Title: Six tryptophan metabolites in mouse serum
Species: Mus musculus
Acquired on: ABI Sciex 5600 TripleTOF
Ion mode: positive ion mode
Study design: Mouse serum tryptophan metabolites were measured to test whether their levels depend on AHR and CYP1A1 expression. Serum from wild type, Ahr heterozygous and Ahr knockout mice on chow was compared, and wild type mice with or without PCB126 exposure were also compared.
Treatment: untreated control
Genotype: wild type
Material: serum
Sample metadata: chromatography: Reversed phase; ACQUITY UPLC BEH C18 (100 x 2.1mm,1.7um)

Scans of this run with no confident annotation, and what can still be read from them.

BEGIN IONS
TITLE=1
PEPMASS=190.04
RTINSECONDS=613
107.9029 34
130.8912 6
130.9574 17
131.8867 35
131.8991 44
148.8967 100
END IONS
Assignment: Reads as inorganic or metal-containing ion. Estimated probability 0.80.

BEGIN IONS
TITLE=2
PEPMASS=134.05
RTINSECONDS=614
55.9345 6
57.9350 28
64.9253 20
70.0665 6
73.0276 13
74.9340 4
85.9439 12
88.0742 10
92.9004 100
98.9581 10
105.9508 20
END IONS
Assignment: Reads as inorganic or metal-containing ion. Estimated probability 0.80.

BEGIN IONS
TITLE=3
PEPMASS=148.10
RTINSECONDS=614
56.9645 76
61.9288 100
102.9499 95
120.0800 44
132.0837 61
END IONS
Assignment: Reads as inorganic or metal-containing ion. This scan alone may not settle the call. Estimated probability 0.78.

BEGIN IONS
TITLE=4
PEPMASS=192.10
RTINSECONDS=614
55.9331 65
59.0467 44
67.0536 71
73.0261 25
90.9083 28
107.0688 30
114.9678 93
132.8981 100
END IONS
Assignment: Reads as inorganic or metal-containing ion. This scan alone may not settle the call. Estimated probability 0.78.

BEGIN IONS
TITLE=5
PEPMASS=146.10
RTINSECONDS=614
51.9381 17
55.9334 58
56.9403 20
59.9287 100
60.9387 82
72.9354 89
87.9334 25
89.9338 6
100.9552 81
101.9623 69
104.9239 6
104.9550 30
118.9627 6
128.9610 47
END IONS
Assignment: Reads as inorganic or metal-containing ion. Estimated probability 0.80.

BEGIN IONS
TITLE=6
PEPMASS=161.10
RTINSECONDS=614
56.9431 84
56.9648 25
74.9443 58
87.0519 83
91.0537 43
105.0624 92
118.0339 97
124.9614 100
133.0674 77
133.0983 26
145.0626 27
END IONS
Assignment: Reads as inorganic or metal-containing ion. This scan alone may not settle the call. Estimated probability 0.78.

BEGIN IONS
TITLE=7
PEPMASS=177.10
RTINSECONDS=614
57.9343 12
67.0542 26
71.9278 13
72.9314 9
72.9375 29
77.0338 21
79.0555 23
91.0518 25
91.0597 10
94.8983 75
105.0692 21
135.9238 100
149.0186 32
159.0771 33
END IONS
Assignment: Reads as inorganic or metal-containing ion. This scan alone may not settle the call. Estimated probability 0.78.

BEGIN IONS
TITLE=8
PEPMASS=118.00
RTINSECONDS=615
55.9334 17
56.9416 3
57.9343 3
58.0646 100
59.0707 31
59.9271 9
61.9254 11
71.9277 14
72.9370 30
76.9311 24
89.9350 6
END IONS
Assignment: Reads as inorganic or metal-containing ion. Estimated probability 0.80.

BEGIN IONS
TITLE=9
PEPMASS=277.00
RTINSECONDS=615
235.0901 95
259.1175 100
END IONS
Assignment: Reads as inorganic or metal-containing ion. This scan alone may not settle the call. Estimated probability 0.78.

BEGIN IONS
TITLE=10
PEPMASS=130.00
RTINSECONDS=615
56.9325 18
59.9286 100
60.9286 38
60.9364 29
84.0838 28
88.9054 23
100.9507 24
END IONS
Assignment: Reads as inorganic or metal-containing ion. Estimated probability 0.80.

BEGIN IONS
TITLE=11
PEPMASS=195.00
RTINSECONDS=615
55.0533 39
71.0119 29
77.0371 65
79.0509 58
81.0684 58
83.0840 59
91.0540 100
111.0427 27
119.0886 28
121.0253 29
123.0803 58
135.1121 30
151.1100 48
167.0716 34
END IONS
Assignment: No confident formula. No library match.

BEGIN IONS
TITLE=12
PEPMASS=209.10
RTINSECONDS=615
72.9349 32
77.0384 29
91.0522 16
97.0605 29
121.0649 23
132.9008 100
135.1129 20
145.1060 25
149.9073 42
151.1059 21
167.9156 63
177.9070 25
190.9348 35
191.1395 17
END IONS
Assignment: Reads as inorganic or metal-containing ion. This scan alone may not settle the call. Estimated probability 0.78.

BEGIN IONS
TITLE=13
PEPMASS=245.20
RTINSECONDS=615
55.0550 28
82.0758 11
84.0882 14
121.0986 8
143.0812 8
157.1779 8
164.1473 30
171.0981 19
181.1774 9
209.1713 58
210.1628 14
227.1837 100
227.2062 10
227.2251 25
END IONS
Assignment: Reads as inorganic or metal-containing ion. This scan alone may not settle the call. Estimated probability 0.78.

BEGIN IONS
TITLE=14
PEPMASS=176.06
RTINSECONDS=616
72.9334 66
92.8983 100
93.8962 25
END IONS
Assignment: Reads as inorganic or metal-containing ion. This scan alone may not settle the call. Estimated probability 0.78.

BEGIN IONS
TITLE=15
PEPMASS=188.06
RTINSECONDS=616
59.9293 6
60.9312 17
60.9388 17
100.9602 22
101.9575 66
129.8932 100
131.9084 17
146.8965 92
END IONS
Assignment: Reads as inorganic or metal-containing ion. Estimated probability 0.80.

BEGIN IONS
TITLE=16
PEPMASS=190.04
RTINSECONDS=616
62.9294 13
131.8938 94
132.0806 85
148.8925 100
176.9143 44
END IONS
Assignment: Reads as inorganic or metal-containing ion. This scan alone may not settle the call. Estimated probability 0.78.

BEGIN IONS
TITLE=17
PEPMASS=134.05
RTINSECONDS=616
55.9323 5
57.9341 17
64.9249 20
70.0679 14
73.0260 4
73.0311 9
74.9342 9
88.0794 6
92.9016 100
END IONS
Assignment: Reads as inorganic or metal-containing ion. This scan alone may not settle the call. Estimated probability 0.78.

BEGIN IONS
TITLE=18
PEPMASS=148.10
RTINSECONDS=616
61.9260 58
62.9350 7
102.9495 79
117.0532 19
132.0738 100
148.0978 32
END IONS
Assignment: Reads as inorganic or metal-containing ion. This scan alone may not settle the call. Estimated probability 0.78.

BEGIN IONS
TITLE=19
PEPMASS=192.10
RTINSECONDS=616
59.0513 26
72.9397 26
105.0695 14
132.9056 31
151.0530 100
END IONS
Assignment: Reads as inorganic or metal-containing ion. This scan alone may not settle the call. Estimated probability 0.78.

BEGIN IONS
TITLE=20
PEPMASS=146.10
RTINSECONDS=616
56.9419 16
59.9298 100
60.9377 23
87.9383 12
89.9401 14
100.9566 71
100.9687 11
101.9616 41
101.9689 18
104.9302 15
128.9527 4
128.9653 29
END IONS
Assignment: Reads as inorganic or metal-containing ion. Estimated probability 0.80.

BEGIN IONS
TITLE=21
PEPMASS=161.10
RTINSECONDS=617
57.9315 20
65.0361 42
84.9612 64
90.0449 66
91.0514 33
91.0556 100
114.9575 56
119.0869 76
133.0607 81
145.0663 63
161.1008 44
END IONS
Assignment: Reads as inorganic or metal-containing ion. This scan alone may not settle the call. Estimated probability 0.78.

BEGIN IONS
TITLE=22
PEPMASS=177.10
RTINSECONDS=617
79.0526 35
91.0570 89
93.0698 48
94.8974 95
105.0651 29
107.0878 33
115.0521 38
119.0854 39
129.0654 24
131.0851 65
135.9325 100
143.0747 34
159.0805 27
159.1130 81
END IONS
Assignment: Reads as inorganic or metal-containing ion. This scan alone may not settle the call. Estimated probability 0.78.

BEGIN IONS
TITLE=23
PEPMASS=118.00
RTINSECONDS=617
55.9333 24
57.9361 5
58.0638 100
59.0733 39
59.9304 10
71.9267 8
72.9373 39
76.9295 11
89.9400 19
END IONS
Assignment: Reads as inorganic or metal-containing ion. Estimated probability 0.80.

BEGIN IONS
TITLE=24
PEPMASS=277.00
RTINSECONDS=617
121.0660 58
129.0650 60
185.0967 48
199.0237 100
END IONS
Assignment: Reads as inorganic or metal-containing ion. This scan alone may not settle the call. Estimated probability 0.78.

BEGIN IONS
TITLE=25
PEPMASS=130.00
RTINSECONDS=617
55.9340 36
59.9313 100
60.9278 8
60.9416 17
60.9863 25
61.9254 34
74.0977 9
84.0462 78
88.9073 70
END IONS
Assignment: Reads as inorganic or metal-containing ion. Estimated probability 0.80.

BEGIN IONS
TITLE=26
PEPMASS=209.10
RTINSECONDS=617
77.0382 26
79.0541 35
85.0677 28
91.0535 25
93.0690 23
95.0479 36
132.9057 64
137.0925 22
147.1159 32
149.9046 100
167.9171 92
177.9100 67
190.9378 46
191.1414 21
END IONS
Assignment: Reads as inorganic or metal-containing ion. This scan alone may not settle the call. Estimated probability 0.78.

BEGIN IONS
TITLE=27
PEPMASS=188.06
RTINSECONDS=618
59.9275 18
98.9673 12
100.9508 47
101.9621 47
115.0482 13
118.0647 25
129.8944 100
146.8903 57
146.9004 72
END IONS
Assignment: Reads as inorganic or metal-containing ion. Estimated probability 0.80.

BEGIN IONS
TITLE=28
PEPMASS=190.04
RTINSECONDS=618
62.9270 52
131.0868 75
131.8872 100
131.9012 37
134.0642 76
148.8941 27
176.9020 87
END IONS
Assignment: Reads as inorganic or metal-containing ion. This scan alone may not settle the call. Estimated probability 0.78.

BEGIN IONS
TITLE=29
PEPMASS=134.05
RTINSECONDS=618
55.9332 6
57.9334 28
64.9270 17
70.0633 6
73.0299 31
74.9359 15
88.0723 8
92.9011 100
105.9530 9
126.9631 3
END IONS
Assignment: Reads as inorganic or metal-containing ion. This scan alone may not settle the call. Estimated probability 0.78.
